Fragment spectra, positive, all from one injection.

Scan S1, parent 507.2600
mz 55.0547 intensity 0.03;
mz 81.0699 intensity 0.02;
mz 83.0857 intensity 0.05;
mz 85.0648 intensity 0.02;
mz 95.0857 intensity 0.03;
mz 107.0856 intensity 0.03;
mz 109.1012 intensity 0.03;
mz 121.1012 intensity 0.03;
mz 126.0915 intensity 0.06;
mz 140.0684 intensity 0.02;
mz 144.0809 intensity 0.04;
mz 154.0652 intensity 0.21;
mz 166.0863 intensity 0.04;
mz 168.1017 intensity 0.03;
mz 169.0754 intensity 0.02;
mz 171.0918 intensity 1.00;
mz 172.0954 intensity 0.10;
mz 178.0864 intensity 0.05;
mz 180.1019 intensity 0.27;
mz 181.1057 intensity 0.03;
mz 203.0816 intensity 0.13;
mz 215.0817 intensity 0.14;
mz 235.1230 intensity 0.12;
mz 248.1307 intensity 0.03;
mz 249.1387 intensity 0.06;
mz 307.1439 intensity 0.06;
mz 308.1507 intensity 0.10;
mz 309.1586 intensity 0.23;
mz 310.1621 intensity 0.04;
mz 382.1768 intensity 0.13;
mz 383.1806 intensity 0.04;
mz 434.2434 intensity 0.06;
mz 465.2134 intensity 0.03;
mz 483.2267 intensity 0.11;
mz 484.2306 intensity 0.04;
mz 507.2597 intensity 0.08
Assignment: Tentative composition C28H35N4O5+. Elutes at 206 s.
Peak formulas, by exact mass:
507.2597 = C28H35N4O5+ (precursor)
434.2434 = C26H32N3O3+ (loss of C2H3NO2)
382.1768 = C21H24N3O4+ (loss of C7H11NO)
309.1586 = C19H21N2O2+ (loss of C9H14N2O3)
308.1507 = C16H22NO5+ (loss of C12H13N3)
307.1439 = C19H19N2O2+
249.1387 = C17H17N2+
235.1230 = C16H15N2+
215.0817 = C12H11N2O2+
203.0816 = C11H11N2O2+
180.1019 = C10H14NO2+
178.0864 = C10H12NO2+
171.0918 = C11H11N2+
154.0652 = C11H8N+
126.0915 = C7H12NO+
83.0857 = C6H11+

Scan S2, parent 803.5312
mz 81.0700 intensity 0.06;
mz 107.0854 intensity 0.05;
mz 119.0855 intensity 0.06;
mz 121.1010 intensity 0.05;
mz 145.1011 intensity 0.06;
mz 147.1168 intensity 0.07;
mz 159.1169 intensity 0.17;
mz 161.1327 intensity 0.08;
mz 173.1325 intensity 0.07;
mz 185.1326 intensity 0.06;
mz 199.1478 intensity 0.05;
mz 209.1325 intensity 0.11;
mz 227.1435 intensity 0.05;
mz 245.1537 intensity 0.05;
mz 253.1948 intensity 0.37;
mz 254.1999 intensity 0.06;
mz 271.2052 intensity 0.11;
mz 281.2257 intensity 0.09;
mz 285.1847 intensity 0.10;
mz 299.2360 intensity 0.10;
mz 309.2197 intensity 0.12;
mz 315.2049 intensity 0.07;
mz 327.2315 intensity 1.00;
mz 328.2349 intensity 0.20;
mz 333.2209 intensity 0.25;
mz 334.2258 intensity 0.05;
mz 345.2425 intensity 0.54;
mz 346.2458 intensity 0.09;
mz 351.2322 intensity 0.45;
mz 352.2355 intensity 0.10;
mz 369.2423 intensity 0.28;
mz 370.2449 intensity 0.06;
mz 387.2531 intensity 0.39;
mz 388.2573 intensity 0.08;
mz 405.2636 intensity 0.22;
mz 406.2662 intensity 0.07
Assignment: Fragments with one fitting formula: 173.1325 C13H17+, 161.1327 C12H17+, 159.1169 C12H15+, 147.1168 C11H15+, 145.1011 C11H13+, 119.0855 C9H11+, 107.0854 C8H11+, 81.0700 C6H9+. Formula: undetermined. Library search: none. Elutes at 207 s.

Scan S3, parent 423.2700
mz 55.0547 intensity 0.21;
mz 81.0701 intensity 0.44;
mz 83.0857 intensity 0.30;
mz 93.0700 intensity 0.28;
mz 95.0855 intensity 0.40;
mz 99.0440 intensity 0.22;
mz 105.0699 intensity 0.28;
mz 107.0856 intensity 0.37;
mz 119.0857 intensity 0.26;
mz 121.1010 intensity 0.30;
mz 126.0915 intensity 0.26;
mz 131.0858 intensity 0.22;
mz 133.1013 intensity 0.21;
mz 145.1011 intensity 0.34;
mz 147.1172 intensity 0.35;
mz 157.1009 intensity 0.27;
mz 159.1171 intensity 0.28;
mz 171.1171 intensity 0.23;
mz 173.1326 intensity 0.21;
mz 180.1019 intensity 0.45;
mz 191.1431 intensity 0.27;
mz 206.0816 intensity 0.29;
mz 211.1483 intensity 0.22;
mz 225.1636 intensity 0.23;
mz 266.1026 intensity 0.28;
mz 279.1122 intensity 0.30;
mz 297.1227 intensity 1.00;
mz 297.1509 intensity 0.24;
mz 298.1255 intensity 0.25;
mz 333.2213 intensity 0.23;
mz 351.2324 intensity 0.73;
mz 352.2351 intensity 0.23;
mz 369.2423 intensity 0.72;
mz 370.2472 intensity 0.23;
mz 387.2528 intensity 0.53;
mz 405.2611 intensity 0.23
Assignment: Losses from the precursor: H2O to 405.2611. Fragments with one fitting formula: 173.1326 C13H17+, 171.1171 C13H15+, 159.1171 C12H15+, 157.1009 C12H13+, 147.1172 C11H15+, 145.1011 C11H13+, 133.1013 C10H13+, 131.0858 C10H11+, 119.0857 C9H11+, 107.0856 C8H11+, 105.0699 C8H9+, 95.0855 C7H11+, 93.0700 C7H9+, 83.0857 C6H11+, 81.0701 C6H9+, 55.0547 C4H7+. Formula: undetermined. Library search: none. Elutes at 202 s.

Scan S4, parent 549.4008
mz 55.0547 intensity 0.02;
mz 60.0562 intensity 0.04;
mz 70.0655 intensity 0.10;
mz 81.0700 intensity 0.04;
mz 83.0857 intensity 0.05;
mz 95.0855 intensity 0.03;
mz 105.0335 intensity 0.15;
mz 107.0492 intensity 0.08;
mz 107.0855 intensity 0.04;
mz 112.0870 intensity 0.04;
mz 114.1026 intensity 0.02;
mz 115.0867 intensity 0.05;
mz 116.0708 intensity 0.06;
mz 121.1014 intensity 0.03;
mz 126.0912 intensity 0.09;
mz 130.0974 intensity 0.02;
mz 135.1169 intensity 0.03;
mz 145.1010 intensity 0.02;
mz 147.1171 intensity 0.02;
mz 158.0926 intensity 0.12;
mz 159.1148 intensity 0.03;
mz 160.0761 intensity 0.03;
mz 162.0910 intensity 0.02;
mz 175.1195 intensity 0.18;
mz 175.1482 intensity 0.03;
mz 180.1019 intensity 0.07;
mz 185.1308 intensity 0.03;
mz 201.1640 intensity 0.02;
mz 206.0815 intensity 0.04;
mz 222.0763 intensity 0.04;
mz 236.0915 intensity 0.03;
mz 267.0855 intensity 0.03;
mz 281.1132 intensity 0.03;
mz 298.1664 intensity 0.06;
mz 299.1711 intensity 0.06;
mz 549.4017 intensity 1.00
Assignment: Tentatively Arg-DCA, CC(CCC(=O)NC(CCCNC(=N)N)C(=O)O)C1CCC2C3CCC4CC(O)CCC4(C)C3CC(O)C12C or a related isomer (C30H52N4O5, [M+H]+). Elutes at 208 s.
Peak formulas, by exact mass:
549.4017 = C30H53N4O5+ (precursor)
299.1711 = C13H23N4O4+
298.1664 = C15H24NO5+
281.1132 = C13H17N2O5+
267.0855 = C11H13N3O5+•
236.0915 = C12H14NO4+
222.0763 = C11H12NO4+
206.0815 = C11H12NO3+
201.1640 = C15H21+
180.1019 = C10H14NO2+
175.1482 = C13H19+
175.1195 = C6H15N4O2+
162.0910 = C10H12NO+
160.0761 = C10H10NO+
158.0926 = C6H12N3O2+
147.1171 = C11H15+
145.1010 = C11H13+
135.1169 = C10H15+
130.0974 = C5H12N3O+
126.0912 = C7H12NO+
116.0708 = C5H10NO2+
115.0867 = C5H11N2O+
114.1026 = C5H12N3+
112.0870 = C5H10N3+
107.0855 = C8H11+
107.0492 = C7H7O+
105.0335 = C7H5O+
95.0855 = C7H11+
83.0857 = C6H11+
81.0700 = C6H9+
70.0655 = C4H8N+
55.0547 = C4H7+

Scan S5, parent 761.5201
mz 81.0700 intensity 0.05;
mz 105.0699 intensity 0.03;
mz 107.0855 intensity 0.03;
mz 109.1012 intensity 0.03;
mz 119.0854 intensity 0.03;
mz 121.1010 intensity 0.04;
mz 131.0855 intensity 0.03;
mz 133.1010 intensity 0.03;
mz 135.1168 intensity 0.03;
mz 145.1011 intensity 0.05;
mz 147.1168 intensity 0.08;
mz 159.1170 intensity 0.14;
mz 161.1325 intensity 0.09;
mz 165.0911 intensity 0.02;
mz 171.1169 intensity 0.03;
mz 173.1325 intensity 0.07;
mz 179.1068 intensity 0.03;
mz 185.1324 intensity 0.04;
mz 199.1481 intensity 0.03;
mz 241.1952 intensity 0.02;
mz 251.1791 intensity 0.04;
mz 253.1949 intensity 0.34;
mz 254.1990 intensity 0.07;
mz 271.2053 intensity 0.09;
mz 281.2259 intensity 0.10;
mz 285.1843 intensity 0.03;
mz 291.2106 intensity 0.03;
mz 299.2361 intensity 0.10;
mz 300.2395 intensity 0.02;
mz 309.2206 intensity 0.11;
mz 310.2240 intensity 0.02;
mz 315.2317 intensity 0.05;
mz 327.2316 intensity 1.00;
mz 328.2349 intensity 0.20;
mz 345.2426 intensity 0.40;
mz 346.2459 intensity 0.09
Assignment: Tentative composition C44H73O10+. Elutes at 206 s.
Candidates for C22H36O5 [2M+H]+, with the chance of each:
Bisnorcholic acid, CC(C(=O)O)C1CCC2C3C(O)CC4CC(O)CCC4(C)C3CC(O)C12C, p=0.30
Dinoravicholic acid, CC(C(=O)O)C1C(O)CC2C3C(O)CC4CC(O)CCC4(C)C3CCC21C, p=0.13
Dinorhyocholic acid, CC(C(=O)O)C1CCC2C3C(O)C(O)C4CC(O)CCC4(C)C3CCC12C, p=0.04
other, p=0.53
Peak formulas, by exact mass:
345.2426 = C22H33O3+
327.2316 = C22H31O2+
315.2317 = C21H31O2+
309.2206 = C22H29O+
299.2361 = C21H31O+
281.2259 = C21H29+
271.2053 = C19H27O+
253.1949 = C19H25+
251.1791 = C19H23+
173.1325 = C13H17+
161.1325 = C12H17+
159.1170 = C12H15+
147.1168 = C11H15+
145.1011 = C11H13+
81.0700 = C6H9+

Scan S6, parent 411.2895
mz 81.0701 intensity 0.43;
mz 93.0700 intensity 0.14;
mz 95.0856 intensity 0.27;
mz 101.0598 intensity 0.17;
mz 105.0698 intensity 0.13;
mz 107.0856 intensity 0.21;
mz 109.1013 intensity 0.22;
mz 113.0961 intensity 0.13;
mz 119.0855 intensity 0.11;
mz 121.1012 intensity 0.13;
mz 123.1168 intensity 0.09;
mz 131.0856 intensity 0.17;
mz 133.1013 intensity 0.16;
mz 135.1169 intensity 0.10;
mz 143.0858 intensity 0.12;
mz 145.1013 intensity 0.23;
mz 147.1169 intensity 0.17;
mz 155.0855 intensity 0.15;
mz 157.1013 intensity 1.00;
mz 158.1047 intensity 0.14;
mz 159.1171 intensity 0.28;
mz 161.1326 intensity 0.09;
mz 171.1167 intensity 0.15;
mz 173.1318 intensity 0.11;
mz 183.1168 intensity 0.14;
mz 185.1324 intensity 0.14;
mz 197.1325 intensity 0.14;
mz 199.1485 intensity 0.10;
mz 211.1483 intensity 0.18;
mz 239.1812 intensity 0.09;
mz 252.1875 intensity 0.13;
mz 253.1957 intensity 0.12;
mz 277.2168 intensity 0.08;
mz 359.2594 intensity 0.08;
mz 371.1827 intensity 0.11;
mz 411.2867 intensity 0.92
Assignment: Ion C27H39O3+, likely [M+H-2H2O]+ of C27H42O5; structure open. Elutes at 206 s.
Peak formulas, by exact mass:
411.2867 = C27H39O3+ (precursor)
359.2594 = C23H35O3+ (loss of C4H4)
277.2168 = C18H29O2+ (loss of C9H10O)
253.1957 = C19H25+ (loss of C8H14O3)
252.1875 = C19H24+•
239.1812 = C18H23+ (loss of C9H16O3)
211.1483 = C16H19+
199.1485 = C15H19+
197.1325 = C15H17+
185.1324 = C14H17+
183.1168 = C14H15+
173.1318 = C13H17+
171.1167 = C13H15+
161.1326 = C12H17+
159.1171 = C12H15+
157.1013 = C12H13+
155.0855 = C12H11+
147.1169 = C11H15+
145.1013 = C11H13+
143.0858 = C11H11+
135.1169 = C10H15+
133.1013 = C10H13+
131.0856 = C10H11+
123.1168 = C9H15+
119.0855 = C9H11+
113.0961 = C7H13O+
109.1013 = C8H13+
107.0856 = C8H11+
105.0698 = C8H9+
101.0598 = C5H9O2+
95.0856 = C7H11+
93.0700 = C7H9+
81.0701 = C6H9+

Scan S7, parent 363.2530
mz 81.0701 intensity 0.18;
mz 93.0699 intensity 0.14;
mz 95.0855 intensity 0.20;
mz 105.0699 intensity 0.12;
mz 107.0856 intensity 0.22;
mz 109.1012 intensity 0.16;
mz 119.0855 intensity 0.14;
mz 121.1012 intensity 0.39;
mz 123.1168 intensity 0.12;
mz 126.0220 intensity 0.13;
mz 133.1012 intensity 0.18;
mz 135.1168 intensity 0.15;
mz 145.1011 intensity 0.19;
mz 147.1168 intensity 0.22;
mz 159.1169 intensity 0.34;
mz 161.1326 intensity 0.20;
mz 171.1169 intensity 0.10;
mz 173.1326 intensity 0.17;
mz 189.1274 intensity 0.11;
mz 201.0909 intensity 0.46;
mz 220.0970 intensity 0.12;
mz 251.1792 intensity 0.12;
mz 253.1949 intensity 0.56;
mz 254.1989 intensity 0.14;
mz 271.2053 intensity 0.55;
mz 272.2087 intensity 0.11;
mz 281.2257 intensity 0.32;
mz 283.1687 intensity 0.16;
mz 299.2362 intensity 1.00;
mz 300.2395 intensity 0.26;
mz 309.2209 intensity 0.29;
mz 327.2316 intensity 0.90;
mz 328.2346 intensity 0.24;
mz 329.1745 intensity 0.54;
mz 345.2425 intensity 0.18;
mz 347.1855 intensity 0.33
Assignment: Ion C22H35O4+, likely [M+H]+ of C22H34O4; structure open. Elutes at 203 s.
Candidates, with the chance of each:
Dinorhyocholic acid, CC(C(=O)O)C1CCC2C3C(O)C(O)C4CC(O)CCC4(C)C3CCC12C as [M+H-H2O]+, p=0.12
CC1C(=O)OC2CC3C4CCC5CC(O)C(O)CC5(C)C4CCC3(C)C21 as [M+H]+, p=0.09
CC(C(=O)O)C1CCC2C3CCC4CC(O)CCC4(C)C3C(=O)CC12C as [M+H]+, p=0.08
Dinoravicholic acid, CC(C(=O)O)C1C(O)CC2C3C(O)CC4CC(O)CCC4(C)C3CCC21C as [M+H-H2O]+, p=0.07
other, p=0.64
Peak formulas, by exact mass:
345.2425 = C22H33O3+ (loss of H2O)
327.2316 = C22H31O2+ (loss of 2 H2O)
309.2209 = C22H29O+ (loss of 3 H2O)
299.2362 = C21H31O+ (loss of CH2O2 + H2O)
283.1687 = C19H23O2+ (loss of C3H12O2)
281.2257 = C21H29+ (loss of CH6O4)
271.2053 = C19H27O+ (loss of C3H8O3)
253.1949 = C19H25+ (loss of C3H10O4)
251.1792 = C19H23+ (loss of C3H12O4)
189.1274 = C13H17O+ (loss of C9H18O3)
173.1326 = C13H17+ (loss of C9H18O4)
171.1169 = C13H15+ (loss of C9H20O4)
161.1326 = C12H17+
159.1169 = C12H15+
147.1168 = C11H15+
145.1011 = C11H13+
135.1168 = C10H15+
133.1012 = C10H13+
123.1168 = C9H15+
119.0855 = C9H11+
109.1012 = C8H13+
107.0856 = C8H11+
105.0699 = C8H9+
95.0855 = C7H11+
93.0699 = C7H9+
81.0701 = C6H9+

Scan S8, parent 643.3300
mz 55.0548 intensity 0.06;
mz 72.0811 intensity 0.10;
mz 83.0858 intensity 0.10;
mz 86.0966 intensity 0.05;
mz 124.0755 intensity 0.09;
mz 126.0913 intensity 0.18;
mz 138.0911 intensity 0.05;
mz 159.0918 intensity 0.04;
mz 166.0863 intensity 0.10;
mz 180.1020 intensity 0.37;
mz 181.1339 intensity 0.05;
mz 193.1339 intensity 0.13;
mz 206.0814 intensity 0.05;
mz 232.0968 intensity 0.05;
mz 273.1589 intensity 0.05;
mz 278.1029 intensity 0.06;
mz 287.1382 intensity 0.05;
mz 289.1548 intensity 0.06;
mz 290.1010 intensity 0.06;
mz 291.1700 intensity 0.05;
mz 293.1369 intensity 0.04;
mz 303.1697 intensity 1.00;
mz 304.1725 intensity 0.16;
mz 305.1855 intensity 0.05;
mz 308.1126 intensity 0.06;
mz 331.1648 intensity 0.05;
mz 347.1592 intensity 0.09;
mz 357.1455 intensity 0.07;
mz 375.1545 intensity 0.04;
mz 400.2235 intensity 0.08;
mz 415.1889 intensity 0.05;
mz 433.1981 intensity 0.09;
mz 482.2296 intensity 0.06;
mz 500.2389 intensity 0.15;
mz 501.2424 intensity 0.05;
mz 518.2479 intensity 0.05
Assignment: Tentative composition C33H47N4O9+. A better scan would help confirm this. Elutes at 205 s.
Peak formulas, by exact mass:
518.2479 = C26H36N3O8+ (loss of C7H11NO)
500.2389 = C26H34N3O7+ (loss of C7H13NO2)
415.1889 = C22H27N2O6+
400.2235 = C22H30N3O4+
357.1455 = C19H21N2O5+
347.1592 = C18H23N2O5+
331.1648 = C18H23N2O4+
308.1126 = C15H18NO6+
305.1855 = C17H25N2O3+
303.1697 = C17H23N2O3+
291.1700 = C16H23N2O3+
289.1548 = C16H21N2O3+
287.1382 = C16H19N2O3+
278.1029 = C14H16NO5+
273.1589 = C16H21N2O2+
232.0968 = C13H14NO3+
206.0814 = C11H12NO3+
193.1339 = C11H17N2O+
181.1339 = C10H17N2O+
180.1020 = C10H14NO2+
166.0863 = C9H12NO2+
159.0918 = C10H11N2+
138.0911 = C8H12NO+
126.0913 = C7H12NO+
124.0755 = C7H10NO+
86.0966 = C5H12N+
83.0858 = C6H11+
72.0811 = C4H10N+
55.0548 = C4H7+

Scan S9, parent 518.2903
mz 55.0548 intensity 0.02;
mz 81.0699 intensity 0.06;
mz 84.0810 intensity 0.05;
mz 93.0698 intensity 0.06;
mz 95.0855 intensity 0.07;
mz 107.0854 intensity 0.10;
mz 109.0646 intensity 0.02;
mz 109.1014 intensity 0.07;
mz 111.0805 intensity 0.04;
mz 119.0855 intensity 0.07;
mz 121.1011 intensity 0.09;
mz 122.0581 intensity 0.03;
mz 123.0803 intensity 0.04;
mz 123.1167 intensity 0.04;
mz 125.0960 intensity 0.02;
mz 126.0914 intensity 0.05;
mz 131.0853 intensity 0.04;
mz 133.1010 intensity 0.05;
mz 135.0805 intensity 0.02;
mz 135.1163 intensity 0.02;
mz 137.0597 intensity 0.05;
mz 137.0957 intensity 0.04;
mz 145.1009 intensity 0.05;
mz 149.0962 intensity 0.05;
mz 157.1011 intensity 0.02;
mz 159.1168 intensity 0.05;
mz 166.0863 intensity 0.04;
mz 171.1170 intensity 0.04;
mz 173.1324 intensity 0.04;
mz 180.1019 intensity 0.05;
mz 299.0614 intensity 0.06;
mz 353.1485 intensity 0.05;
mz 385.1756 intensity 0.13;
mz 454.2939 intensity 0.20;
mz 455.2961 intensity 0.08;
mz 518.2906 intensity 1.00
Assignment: Tentative composition C27H45NNaO5S+. This ion alone may not settle the call. Elutes at 208 s.
Peak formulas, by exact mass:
518.2906 = C27H45NNaO5S+ (precursor)
180.1019 = C10H14NO2+
173.1324 = C13H17+
171.1170 = C13H15+
166.0863 = C9H12NO2+
159.1168 = C12H15+
157.1011 = C12H13+
149.0962 = C10H13O+
145.1009 = C11H13+
137.0957 = C9H13O+
137.0597 = C8H9O2+
135.1163 = C10H15+
135.0805 = C9H11O+
133.1010 = C10H13+
131.0853 = C10H11+
126.0914 = C7H12NO+
125.0960 = C8H13O+
123.1167 = C9H15+
123.0803 = C8H11O+
122.0581 = C5H9NNaO+
119.0855 = C9H11+
111.0805 = C7H11O+
109.1014 = C8H13+
109.0646 = C7H9O+
107.0854 = C8H11+
95.0855 = C7H11+
93.0698 = C7H9+
84.0810 = C5H10N+
81.0699 = C6H9+
55.0548 = C4H7+

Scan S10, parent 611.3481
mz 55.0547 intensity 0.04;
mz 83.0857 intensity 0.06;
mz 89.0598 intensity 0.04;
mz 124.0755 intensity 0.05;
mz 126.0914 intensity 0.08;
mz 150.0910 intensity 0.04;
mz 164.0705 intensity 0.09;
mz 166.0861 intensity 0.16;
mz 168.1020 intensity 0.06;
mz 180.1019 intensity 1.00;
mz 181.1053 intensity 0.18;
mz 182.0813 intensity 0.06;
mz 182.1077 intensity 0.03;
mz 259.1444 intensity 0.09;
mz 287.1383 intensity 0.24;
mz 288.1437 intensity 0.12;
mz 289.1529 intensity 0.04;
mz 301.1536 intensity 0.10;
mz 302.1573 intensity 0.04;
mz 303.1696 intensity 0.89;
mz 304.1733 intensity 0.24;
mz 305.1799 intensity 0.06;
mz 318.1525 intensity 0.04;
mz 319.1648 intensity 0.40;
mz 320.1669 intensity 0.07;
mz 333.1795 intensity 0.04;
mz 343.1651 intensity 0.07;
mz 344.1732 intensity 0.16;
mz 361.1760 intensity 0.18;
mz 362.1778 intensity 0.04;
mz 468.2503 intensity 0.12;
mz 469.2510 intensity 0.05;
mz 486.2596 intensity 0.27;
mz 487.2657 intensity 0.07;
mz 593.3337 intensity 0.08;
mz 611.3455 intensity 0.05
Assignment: Ion C33H47N4O7+, likely [M+H]+ of C33H46N4O7; structure open. A better scan would help confirm this. Elutes at 209 s.
Peak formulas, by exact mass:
611.3455 = C33H47N4O7+ (precursor)
593.3337 = C33H45N4O6+ (loss of H2O)
486.2596 = C26H36N3O6+ (loss of C7H11NO)
361.1760 = C19H25N2O5+
343.1651 = C19H23N2O4+
333.1795 = C18H25N2O4+
319.1648 = C17H23N2O4+
305.1799 = C12H25N4O5+
303.1696 = C17H23N2O3+
301.1536 = C17H21N2O3+
287.1383 = C16H19N2O3+
259.1444 = C15H19N2O2+
182.0813 = C9H12NO3+
180.1019 = C10H14NO2+
168.1020 = C9H14NO2+
166.0861 = C9H12NO2+
164.0705 = C9H10NO2+
126.0914 = C7H12NO+
124.0755 = C7H10NO+
83.0857 = C6H11+

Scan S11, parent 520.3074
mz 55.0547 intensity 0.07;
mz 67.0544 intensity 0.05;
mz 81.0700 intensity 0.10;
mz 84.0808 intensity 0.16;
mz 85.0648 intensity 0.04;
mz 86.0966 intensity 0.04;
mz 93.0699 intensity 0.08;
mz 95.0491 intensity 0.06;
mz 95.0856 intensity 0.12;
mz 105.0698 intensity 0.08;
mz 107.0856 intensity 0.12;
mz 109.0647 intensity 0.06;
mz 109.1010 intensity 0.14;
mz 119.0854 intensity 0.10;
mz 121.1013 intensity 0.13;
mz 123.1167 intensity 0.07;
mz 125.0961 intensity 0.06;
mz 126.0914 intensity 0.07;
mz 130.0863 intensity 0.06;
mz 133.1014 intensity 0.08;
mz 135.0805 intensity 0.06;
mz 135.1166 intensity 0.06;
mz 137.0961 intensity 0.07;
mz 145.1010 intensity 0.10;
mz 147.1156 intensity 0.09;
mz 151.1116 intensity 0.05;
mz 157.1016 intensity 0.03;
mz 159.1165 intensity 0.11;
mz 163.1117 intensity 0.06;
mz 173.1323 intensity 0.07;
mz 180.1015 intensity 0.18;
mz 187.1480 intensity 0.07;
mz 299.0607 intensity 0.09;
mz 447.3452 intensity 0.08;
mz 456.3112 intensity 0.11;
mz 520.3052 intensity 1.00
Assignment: Tentative composition C27H47NNaO5S+. This ion alone may not settle the call. Elutes at 201 s.
Peak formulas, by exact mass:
520.3052 = C27H47NNaO5S+ (precursor)
187.1480 = C14H19+
180.1015 = C10H14NO2+
173.1323 = C13H17+
163.1117 = C11H15O+
159.1165 = C12H15+
157.1016 = C12H13+
151.1116 = C10H15O+
145.1010 = C11H13+
137.0961 = C9H13O+
135.1166 = C10H15+
135.0805 = C9H11O+
133.1014 = C10H13+
130.0863 = C6H12NO2+
126.0914 = C7H12NO+
125.0961 = C8H13O+
123.1167 = C9H15+
119.0854 = C9H11+
109.1010 = C8H13+
109.0647 = C7H9O+
107.0856 = C8H11+
105.0698 = C8H9+
95.0856 = C7H11+
95.0491 = C6H7O+
93.0699 = C7H9+
86.0966 = C5H12N+
85.0648 = C5H9O+
84.0808 = C5H10N+
81.0700 = C6H9+
67.0544 = C5H7+
55.0547 = C4H7+

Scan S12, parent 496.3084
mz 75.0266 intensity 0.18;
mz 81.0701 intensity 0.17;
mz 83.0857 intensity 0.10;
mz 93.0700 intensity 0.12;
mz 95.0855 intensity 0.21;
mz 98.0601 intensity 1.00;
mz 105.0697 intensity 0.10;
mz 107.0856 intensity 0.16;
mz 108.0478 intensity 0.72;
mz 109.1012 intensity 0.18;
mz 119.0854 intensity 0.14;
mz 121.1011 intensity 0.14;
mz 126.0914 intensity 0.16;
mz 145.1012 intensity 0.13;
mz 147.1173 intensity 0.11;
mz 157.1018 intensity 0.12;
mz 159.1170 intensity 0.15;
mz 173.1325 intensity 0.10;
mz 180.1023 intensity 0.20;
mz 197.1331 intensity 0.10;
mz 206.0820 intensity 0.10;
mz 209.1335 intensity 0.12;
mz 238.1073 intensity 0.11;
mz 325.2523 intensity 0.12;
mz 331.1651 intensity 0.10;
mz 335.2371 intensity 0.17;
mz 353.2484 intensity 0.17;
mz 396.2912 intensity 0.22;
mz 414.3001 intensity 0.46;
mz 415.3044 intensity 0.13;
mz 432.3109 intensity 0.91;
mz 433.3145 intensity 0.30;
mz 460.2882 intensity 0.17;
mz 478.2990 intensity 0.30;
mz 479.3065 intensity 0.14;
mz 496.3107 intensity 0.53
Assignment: Ion C27H46NO5S+, likely [M+H]+ of C27H45NO5S; structure open. Likely class: Steroids and steroid derivatives. Elutes at 209 s.
Candidates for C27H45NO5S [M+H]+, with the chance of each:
CC(CCC(=O)NCCS(C)=O)C1CCC2C3C(O)CC4CC(O)CCC4(C)C3CC(=O)C12C (in silico), p=0.14
other, p=0.86
Peak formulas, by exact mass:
496.3107 = C27H46NO5S+ (precursor)
479.3065 = C27H45NO4S+•
478.2990 = C27H44NO4S+ (loss of H2O)
460.2882 = C27H42NO3S+ (loss of 2 H2O)
432.3109 = C26H42NO4+ (loss of CH4OS)
414.3001 = C26H40NO3+ (loss of CH6O2S)
335.2371 = C24H31O+ (loss of C3H15NO4S)
325.2523 = C23H33O+ (loss of C4H13NO4S)
238.1073 = C12H16NO4+
209.1335 = C16H17+
206.0820 = C11H12NO3+
197.1331 = C15H17+
180.1023 = C10H14NO2+
173.1325 = C13H17+
159.1170 = C12H15+
157.1018 = C12H13+
147.1173 = C11H15+
145.1012 = C11H13+
126.0914 = C7H12NO+
119.0854 = C9H11+
109.1012 = C8H13+
108.0478 = C3H10NOS+
107.0856 = C8H11+
105.0697 = C8H9+
98.0601 = C5H8NO+
95.0855 = C7H11+
93.0700 = C7H9+
83.0857 = C6H11+
81.0701 = C6H9+
75.0266 = C3H7S+

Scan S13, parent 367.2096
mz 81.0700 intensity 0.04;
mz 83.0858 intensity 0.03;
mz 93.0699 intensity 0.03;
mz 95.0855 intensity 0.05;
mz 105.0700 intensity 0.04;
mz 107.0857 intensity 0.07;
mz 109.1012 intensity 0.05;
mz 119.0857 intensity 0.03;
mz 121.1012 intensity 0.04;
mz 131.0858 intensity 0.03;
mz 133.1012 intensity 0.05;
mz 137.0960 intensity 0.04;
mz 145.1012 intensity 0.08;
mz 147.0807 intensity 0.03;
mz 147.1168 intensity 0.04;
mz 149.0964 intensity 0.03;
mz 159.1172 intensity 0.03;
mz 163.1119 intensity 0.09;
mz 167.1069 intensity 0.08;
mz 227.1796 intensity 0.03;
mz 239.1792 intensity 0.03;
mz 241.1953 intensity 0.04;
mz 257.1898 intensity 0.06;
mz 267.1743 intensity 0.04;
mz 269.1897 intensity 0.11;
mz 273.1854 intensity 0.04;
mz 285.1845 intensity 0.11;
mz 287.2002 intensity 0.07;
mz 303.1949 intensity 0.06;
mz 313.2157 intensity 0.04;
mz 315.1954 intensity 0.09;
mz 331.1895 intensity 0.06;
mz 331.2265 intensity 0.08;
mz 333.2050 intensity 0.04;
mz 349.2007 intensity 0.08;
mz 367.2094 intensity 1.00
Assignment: Ion C20H31O6+, likely [M+H]+ of C20H30O6; structure open. A better scan would help confirm this. Elutes at 202 s.
Peak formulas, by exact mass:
367.2094 = C20H31O6+ (precursor)
349.2007 = C20H29O5+ (loss of H2O)
331.1895 = C20H27O4+ (loss of 2 H2O)
303.1949 = C19H27O3+ (loss of CH2O2 + H2O)
287.2002 = C19H27O2+ (loss of CH4O4)
285.1845 = C19H25O2+ (loss of CH6O4)
273.1854 = C18H25O2+ (loss of C2H6O4)
269.1897 = C19H25O+ (loss of CH6O5)
267.1743 = C19H23O+ (loss of CH8O5)
257.1898 = C18H25O+ (loss of C2H6O5)
241.1953 = C18H25+ (loss of C2H6O6)
239.1792 = C18H23+ (loss of C2H8O6)
227.1796 = C17H23+ (loss of C3H8O6)
167.1069 = C10H15O2+
163.1119 = C11H15O+
159.1172 = C12H15+
149.0964 = C10H13O+
147.1168 = C11H15+
147.0807 = C10H11O+
145.1012 = C11H13+
137.0960 = C9H13O+
133.1012 = C10H13+
131.0858 = C10H11+
119.0857 = C9H11+
109.1012 = C8H13+
107.0857 = C8H11+
105.0700 = C8H9+
95.0855 = C7H11+
93.0699 = C7H9+
83.0858 = C6H11+
81.0700 = C6H9+

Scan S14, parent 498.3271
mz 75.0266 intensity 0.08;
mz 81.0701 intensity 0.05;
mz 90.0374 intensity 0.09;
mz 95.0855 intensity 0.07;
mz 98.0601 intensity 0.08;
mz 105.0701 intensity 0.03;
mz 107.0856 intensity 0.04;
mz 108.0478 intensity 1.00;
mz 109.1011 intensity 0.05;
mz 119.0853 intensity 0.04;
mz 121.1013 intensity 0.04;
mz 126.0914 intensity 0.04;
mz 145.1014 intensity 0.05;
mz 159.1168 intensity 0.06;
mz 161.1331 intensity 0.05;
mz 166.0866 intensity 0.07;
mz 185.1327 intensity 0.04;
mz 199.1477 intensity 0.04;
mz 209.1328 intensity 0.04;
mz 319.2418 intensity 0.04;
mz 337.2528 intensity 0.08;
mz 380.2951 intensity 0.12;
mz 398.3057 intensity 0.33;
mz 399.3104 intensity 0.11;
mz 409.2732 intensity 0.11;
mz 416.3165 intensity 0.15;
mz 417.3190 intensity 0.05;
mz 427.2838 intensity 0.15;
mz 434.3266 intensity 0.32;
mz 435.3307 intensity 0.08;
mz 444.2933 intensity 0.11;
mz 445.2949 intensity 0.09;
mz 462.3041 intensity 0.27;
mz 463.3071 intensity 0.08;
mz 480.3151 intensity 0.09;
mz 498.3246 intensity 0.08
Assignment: Tentative composition C27H48NO5S+. A better scan would help confirm this. Elutes at 200 s.
Candidates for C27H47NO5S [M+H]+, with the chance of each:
CC(CCC(=O)NCCS(C)=O)C1CCC2C3C(O)CC4CC(O)CCC4(C)C3CC(O)C12C, p=0.12
CC(CCC(=O)NCCS(C)=O)C1CCC2C3C(O)C(O)C4CC(O)CCC4(C)C3CCC12C (in silico), p=0.07
other, p=0.81
Peak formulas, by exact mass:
498.3246 = C27H48NO5S+ (precursor)
480.3151 = C27H46NO4S+ (loss of H2O)
462.3041 = C27H44NO3S+ (loss of 2 H2O)
444.2933 = C27H42NO2S+ (loss of 3 H2O)
434.3266 = C26H44NO4+ (loss of CH4OS)
398.3057 = C26H40NO2+ (loss of CH8O3S)
380.2951 = C26H38NO+ (loss of CH10O4S)
337.2528 = C24H33O+ (loss of C3H15NO4S)
166.0866 = C9H12NO2+
161.1331 = C12H17+
159.1168 = C12H15+
145.1014 = C11H13+
109.1011 = C8H13+
108.0478 = C3H10NOS+
98.0601 = C5H8NO+
95.0855 = C7H11+
90.0374 = C3H8NS+
81.0701 = C6H9+
75.0266 = C3H7S+

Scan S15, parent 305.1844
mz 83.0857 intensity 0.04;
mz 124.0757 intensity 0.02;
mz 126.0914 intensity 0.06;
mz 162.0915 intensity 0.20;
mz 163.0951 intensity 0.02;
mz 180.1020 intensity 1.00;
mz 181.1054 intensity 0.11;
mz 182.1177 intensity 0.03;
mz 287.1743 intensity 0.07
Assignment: Candidate ion formulas, none certain: C17H25N2O3+, score 0.82. If right, neutral C17H24N2O3, [M+H]+. If C17H25N2O3+: fragment formulas: 287.1743 C17H23N2O2+, 180.1020 C10H14NO2+, 162.0915 C10H12NO+, 126.0914 C7H12NO+. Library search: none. Elutes at 202 s.

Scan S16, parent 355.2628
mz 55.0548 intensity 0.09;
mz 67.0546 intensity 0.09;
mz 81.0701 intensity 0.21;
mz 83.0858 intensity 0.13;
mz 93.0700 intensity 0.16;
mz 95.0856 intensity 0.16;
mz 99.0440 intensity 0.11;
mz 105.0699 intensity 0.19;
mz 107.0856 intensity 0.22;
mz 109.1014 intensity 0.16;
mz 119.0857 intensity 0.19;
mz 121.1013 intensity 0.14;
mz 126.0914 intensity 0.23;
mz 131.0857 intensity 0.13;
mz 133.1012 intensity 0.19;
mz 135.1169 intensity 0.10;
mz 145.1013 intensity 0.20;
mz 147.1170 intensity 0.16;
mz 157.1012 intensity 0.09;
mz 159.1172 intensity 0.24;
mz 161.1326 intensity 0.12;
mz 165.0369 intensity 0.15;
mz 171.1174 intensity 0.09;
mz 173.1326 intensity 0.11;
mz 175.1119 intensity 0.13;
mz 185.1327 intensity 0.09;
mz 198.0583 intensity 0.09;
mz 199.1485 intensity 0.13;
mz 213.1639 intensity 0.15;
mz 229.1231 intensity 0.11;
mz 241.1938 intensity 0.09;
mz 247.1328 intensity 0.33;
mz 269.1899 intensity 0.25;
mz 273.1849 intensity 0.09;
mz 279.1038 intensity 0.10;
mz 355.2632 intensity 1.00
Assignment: Ion formula C24H35O2+; adduct and structure open. Elutes at 202 s.
Candidates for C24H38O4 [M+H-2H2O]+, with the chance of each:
12alpha-hydroxy-3-oxo-5beta-cholan-24-oate, CC(CCC(=O)O)C1CCC2C3CCC4CC(=O)CCC4(C)C3CC(O)C12C, p=0.07
CC(CCC(=O)O)C1CCC2C3CC(=O)C4CC(O)CCC4(C)C3CCC12C, p=0.06
other, p=0.87
Peak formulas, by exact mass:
355.2632 = C24H35O2+ (precursor)
273.1849 = C18H25O2+ (loss of C6H10)
269.1899 = C19H25O+ (loss of C5H10O)
241.1938 = C18H25+ (loss of C6H10O2)
229.1231 = C15H17O2+ (loss of C9H18)
213.1639 = C16H21+ (loss of C8H14O2)
199.1485 = C15H19+ (loss of C9H16O2)
185.1327 = C14H17+ (loss of C10H18O2)
175.1119 = C12H15O+ (loss of C12H20O)
173.1326 = C13H17+ (loss of C11H18O2)
171.1174 = C13H15+ (loss of C11H20O2)
161.1326 = C12H17+ (loss of C12H18O2)
159.1172 = C12H15+ (loss of C12H20O2)
157.1012 = C12H13+ (loss of C12H22O2)
147.1170 = C11H15+
145.1013 = C11H13+
135.1169 = C10H15+
133.1012 = C10H13+
131.0857 = C10H11+
119.0857 = C9H11+
109.1014 = C8H13+
107.0856 = C8H11+
105.0699 = C8H9+
99.0440 = C5H7O2+
95.0856 = C7H11+
93.0700 = C7H9+
83.0858 = C6H11+
81.0701 = C6H9+
67.0546 = C5H7+
55.0548 = C4H7+

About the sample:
Organism: Rattus norvegicus
Mass spectrometer: Q Exactive
Study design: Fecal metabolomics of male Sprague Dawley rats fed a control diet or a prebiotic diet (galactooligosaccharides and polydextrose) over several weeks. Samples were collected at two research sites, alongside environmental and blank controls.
Sample metadata: material: feces
Project: ONR RatStudy
Accession: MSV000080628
